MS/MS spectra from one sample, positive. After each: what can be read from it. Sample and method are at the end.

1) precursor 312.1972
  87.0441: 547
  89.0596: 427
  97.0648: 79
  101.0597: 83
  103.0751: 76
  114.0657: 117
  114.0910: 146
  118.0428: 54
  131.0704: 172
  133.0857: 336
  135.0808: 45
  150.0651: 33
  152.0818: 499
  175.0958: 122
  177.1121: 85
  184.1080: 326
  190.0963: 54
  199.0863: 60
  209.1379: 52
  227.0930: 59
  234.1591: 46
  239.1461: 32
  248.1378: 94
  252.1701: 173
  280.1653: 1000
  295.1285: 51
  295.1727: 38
Low-mass fragments fit 101.0597 C5H9O2+, 97.0648 C6H9O+, 89.0596 C4H9O2+, 87.0441 C4H7O2+. Possible markers: 89.0596 (polyethylene glycol unit). No formula scored well. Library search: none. Elutes at 2.4 min.

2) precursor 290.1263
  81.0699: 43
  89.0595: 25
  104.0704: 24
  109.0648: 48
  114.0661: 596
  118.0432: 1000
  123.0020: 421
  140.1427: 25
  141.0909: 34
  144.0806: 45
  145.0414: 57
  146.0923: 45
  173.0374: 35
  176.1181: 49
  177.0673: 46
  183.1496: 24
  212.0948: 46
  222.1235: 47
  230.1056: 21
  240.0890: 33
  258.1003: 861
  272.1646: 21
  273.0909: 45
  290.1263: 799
Precursor loses CH4O to 258.1003. Low-mass fragments fit 114.0661 C4H8N3O+. No formula scored well. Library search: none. Elutes at 2.4 min.

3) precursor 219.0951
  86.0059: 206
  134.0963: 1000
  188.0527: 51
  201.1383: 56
Likely N-methyl-2-phenyl-1-(1,3-thiazol-2-yl)ethanamine, CNC(Cc1ccccc1)c1nccs1 (C12H14N2S, [M+H]+). Likely class: Benzene and substituted derivatives. Confidence 0.77. Elutes at 2.4 min.
Assigned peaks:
188.0527: C11H10NS+ (loss of CH5N)
134.0963: C9H12N+ (piece *C(Cc1ccccc1)NC)
86.0059: C3H4NS+ (loss of C9H11N)
Structure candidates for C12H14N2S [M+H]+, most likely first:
N-methyl-2-phenyl-1-(1,3-thiazol-2-yl)ethanamine, CNC(Cc1ccccc1)c1nccs1 (0.77)
not listed (0.23)

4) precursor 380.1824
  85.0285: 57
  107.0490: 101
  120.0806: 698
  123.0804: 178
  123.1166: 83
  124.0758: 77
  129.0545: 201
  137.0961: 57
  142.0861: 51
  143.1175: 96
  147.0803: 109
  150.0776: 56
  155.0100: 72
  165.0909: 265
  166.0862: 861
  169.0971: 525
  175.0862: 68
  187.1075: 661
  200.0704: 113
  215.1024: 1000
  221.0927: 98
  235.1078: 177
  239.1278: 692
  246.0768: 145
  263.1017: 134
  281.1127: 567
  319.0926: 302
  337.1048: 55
Ion C18H26N3O6+, likely [M+H]+ of C18H25N3O6; structure open. Confidence 0.95. Elutes at 2.4 min.
Assigned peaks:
281.1127: C13H17N2O5+ (loss of C5H9NO)
263.1017: C13H15N2O4+ (loss of C5H11NO2)
246.0768: C13H12NO4+ (loss of C5H14N2O2)
239.1278: C13H19O4+ (loss of C5H7N3O2)
235.1078: C12H15N2O3+ (loss of C6H11NO3)
221.0927: C11H13N2O3+ (loss of C7H13NO3)
215.1024: C9H15N2O4+ (loss of C9H11NO2)
200.0704: C12H10NO2+ (loss of C6H16N2O4)
187.1075: C8H15N2O3+ (loss of C10H11NO3)
175.0862: C10H11N2O+
169.0971: C8H13N2O2+
166.0862: C9H12NO2+
165.0909: C10H13O2+
147.0803: C10H11O+
143.1175: C7H15N2O+
142.0861: C7H12NO2+
137.0961: C9H13O+
129.0545: C6H9O3+
124.0758: C7H10NO+
123.1166: C9H15+
123.0804: C8H11O+
120.0806: C8H10N+
107.0490: C7H7O+
85.0285: C4H5O2+
Structure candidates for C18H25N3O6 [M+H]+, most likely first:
Val-Asp-Phe, CC(C)C(N)C(=O)NC(CC(=O)O)C(=O)NC(Cc1ccccc1)C(=O)O (0.30)
not listed (0.70)

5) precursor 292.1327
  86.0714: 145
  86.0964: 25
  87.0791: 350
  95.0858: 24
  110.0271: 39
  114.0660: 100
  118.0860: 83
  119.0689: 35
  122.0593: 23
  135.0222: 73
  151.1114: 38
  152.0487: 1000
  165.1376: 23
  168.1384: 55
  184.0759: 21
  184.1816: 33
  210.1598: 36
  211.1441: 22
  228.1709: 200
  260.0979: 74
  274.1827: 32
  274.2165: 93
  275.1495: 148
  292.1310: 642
Low-mass fragments fit 168.1384 C10H18NO+, 118.0860 C5H12NO2+, 114.0660 C4H8N3O+. Candidate ion formulas, none certain: C11H22N3O4S+ 0.23. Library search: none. Elutes at 2.5 min.

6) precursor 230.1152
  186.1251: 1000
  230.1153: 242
Ion C12H17NNaO2+, likely [M+Na]+ of C12H17NO2; structure open. Confidence 0.71. Elutes at 2.5 min.
Assigned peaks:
230.1153: C12H17NNaO2+ precursor
186.1251: C11H17NNa+ (loss of CO2)

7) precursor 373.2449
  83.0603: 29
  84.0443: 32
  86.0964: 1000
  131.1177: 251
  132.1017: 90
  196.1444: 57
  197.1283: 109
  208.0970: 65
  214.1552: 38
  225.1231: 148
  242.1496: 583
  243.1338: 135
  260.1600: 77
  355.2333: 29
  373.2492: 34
[M+H]+ of C17H32N4O5; a weak lead is Gln-Leu-Ile, CCC(C)C(NC(=O)C(CC(C)C)NC(=O)C(N)CCC(N)=O)C(=O)O or something close to it. Confidence 0.51. Elutes at 2.5 min.
Assigned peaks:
260.1600: C11H22N3O4+ (loss of C6H11NO)
243.1338: C11H19N2O4+ (loss of C6H14N2O)
242.1496: C11H20N3O3+ (loss of C6H13NO2)
225.1231: C11H17N2O3+ (loss of C6H16N2O2)
197.1283: C10H17N2O2+ (loss of C7H16N2O3)
196.1444: C10H18N3O+ (loss of C7H15NO4)
132.1017: C6H14NO2+
131.1177: C6H15N2O+
86.0964: C5H12N+

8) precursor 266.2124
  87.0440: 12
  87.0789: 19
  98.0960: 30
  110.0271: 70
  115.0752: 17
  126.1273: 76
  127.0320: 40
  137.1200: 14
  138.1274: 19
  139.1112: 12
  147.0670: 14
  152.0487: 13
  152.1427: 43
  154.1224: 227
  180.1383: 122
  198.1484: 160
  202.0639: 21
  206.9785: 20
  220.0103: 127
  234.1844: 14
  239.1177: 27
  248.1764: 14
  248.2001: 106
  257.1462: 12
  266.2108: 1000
Low-mass fragments fit 154.1224 C9H16NO+, 152.1427 C10H18N+, 138.1274 C9H16N+, 126.1273 C8H16N+, 115.0752 C6H11O2+, 98.0960 C6H12N+, 87.0440 C4H7O2+. No formula scored well. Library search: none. Elutes at 2.5 min.

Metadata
Sample origin: Tunicata
Mass spectrometer: 6545 Q-TOF LC/MS
Preparation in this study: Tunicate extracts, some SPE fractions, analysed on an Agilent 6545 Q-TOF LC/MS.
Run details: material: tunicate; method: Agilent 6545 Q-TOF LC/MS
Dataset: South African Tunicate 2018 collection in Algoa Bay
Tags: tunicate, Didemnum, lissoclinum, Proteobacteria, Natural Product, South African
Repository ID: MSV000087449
